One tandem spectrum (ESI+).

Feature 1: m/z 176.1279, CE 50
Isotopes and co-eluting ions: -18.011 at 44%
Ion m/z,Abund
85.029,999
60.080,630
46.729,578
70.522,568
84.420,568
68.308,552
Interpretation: Ion C8H18NO3+, likely [M+H]+ of C8H17NO3; structure open. Much of the strong signal is not assigned to this ion. tR 5.5 min.

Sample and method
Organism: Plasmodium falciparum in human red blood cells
MS platform: Thermo Orbitrap Exploris 240
Sample: material: red blood cells; treatment: vehicle (DMSO); health: infected; strain: PfD7-GFP; time: 8 h; chromatography: HILIC; Atlantis Premier BEH Z-HILIC (100 x 2.1mm, 1.7um)
Title: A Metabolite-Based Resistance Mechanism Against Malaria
